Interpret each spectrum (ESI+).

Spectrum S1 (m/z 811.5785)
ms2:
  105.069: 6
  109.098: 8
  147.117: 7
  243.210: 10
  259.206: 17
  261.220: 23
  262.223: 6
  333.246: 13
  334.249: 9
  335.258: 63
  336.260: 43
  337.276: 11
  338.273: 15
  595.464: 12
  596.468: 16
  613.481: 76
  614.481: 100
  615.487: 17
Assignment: Fragments with one fitting formula: 147.117 C11H15+, 105.069 C8H9+. No confident formula. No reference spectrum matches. RT 795 s.

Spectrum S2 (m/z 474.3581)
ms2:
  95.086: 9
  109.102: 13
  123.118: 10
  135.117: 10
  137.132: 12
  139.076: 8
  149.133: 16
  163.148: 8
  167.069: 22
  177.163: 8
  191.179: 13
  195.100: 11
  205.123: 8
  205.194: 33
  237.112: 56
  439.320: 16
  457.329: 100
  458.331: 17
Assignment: Tentative composition C29H48NO4+. RT 807 s.
Peak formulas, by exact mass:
  95.086 = C7H11+
  109.102 = C8H13+
  137.132 = C10H17+
  163.148 = C12H19+
  167.069 = C9H11O3+
  177.163 = C13H21+
  191.179 = C14H23+
  195.100 = C11H15O3+
  205.194 = C15H25+
  237.112 = C13H17O4+
  439.320 = C29H43O3+ (H2O + NH3 lost)
  457.329 = C29H45O4+ (NH3 lost)

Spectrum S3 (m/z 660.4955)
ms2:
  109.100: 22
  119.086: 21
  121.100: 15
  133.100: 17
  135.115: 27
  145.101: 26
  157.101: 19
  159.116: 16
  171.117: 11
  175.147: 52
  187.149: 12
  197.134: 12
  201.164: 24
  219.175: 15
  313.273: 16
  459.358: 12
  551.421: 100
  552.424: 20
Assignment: Fragments with one fitting formula: 171.117 C13H15+, 159.116 C12H15+, 157.101 C12H13+, 145.101 C11H13+. No confident formula. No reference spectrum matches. RT 805 s.

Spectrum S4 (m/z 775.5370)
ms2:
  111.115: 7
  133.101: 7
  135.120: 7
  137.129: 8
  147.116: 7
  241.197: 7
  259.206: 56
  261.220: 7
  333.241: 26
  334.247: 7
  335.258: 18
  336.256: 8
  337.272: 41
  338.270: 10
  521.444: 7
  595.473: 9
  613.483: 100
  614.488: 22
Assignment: Neutral losses: C6H10O5 to 613.483. Fragments with one fitting formula: 147.116 C11H15+. No confident formula. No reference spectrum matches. RT 804 s.

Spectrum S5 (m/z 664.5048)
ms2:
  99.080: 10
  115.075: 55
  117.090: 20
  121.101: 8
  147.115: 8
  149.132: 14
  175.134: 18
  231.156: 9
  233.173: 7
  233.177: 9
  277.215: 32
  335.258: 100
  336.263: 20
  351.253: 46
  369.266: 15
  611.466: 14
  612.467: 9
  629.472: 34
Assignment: Fragments with one fitting formula: 115.075 C6H11O2+, 99.080 C6H11O+. No confident formula. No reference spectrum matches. RT 824 s.

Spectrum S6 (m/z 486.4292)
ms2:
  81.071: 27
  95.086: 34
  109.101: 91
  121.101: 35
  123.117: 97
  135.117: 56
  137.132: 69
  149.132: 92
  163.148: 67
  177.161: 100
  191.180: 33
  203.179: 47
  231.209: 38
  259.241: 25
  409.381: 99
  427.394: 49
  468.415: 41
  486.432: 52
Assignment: C32H56NO2+; most likely C32H52O2 as [M+NH4]+. No structure assigned. RT 819 s.
Peak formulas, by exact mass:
  81.071 = C6H9+
  95.086 = C7H11+
  109.101 = C8H13+
  137.132 = C10H17+
  163.148 = C12H19+
  191.180 = C14H23+
  203.179 = C15H23+
  259.241 = C19H31+
  409.381 = C30H49+ (C2H7NO2 lost)
  486.432 = precursor

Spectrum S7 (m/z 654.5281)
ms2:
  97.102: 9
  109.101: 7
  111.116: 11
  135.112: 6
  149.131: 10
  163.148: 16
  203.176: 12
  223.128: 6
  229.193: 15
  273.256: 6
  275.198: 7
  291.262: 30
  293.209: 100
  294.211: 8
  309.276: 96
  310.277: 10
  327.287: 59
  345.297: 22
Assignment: Fragments with one fitting formula: 163.148 C12H19+, 111.116 C8H15+, 109.101 C8H13+. No confident formula. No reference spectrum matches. RT 811 s.

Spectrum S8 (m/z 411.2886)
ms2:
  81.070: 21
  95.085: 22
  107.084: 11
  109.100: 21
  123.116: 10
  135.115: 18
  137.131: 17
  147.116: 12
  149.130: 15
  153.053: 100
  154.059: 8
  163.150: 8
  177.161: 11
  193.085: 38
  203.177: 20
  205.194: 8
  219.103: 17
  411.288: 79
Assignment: Tentative composition C27H39O3+. RT 798 s.
Peak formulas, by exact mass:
  81.070 = C6H9+
  95.085 = C7H11+
  109.100 = C8H13+
  147.116 = C11H15+
  153.053 = C8H9O3+
  193.085 = C11H13O3+
  205.194 = C15H25+
  411.288 = precursor

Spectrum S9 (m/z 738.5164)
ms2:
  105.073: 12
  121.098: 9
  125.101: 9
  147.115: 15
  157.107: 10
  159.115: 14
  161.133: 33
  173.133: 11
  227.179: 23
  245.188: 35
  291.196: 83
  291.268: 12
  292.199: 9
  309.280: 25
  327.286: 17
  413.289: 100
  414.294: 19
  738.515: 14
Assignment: Fragments with one fitting formula: 173.133 C13H17+. No confident formula. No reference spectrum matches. RT 817 s.

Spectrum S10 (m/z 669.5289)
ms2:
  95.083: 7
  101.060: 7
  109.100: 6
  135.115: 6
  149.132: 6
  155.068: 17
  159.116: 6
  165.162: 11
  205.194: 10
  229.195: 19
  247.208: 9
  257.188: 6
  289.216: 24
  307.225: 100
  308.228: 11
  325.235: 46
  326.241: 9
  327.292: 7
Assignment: Tentative composition C39H73O8+. RT 803 s.
Possible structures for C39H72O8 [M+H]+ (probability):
  0.09 9-decanoyloxy-9-(1-decanoyloxyethyl)heptadecanedioic acid, CCCCCCCCCC(=O)OC(C)C(CCCCCCCC(=O)O)(CCCCCCCC(=O)O)OC(=O)CCCCCCCCC
  0.91 something else
Peak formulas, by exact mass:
  101.060 = C5H9O2+
  109.100 = C8H13+
  159.116 = C12H15+
  205.194 = C15H25+
  229.195 = C17H25+
  289.216 = C19H29O2+
  307.225 = C19H31O3+
  325.235 = C19H33O4+

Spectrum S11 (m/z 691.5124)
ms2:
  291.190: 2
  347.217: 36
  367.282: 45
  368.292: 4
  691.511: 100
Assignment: Tentative composition C39H72NaO8+. Another ion of the same compound would help confirm this. RT 802 s.
Peak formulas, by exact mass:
  347.217 = C19H32NaO4+
  367.282 = C20H40NaO4+
  691.511 = precursor

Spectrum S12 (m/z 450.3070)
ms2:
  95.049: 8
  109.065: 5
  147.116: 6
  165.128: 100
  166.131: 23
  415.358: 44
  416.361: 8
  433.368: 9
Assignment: Fragments with one fitting formula: 147.116 C11H15+, 95.049 C6H7O+. No confident formula. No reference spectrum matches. RT 826 s.

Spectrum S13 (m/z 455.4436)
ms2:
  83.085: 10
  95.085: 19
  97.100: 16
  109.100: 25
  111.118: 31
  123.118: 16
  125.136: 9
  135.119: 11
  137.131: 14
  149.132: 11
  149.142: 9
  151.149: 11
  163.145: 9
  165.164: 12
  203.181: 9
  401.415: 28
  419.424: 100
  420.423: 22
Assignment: Fragments with one fitting formula: 165.164 C12H21+, 95.085 C7H11+, 83.085 C6H11+. No confident formula. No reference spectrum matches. RT 821 s.

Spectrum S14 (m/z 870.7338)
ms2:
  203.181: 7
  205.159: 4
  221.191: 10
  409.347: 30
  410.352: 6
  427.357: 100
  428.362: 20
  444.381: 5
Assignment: C58H96NO4+; most likely C29H46O2 as [2M+NH4]+. No structure assigned. Another ion of the same compound would help confirm this. RT 828 s.
Peak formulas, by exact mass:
  205.159 = C14H21O+
  427.357 = C29H47O2+
  444.381 = C29H50NO2+

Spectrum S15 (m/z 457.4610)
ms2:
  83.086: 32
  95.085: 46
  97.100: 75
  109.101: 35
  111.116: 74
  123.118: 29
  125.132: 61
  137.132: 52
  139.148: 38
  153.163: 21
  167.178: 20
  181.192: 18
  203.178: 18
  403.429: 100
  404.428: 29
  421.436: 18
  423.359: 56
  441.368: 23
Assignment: Neutral losses: 3 H2O to 403.429. Fragments with one fitting formula: 153.163 C11H21+, 137.132 C10H17+, 125.132 C9H17+, 109.101 C8H13+, 95.085 C7H11+, 83.086 C6H11+. No confident formula. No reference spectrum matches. RT 798 s.

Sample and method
Organism or sample type: Euphorbia hirta
Acquired on: Maxis II q-TOF
Preparation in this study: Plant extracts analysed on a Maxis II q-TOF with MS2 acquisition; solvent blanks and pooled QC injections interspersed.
Data set: Various plant parts
Keywords: Euphorbia, LC-MS
MassIVE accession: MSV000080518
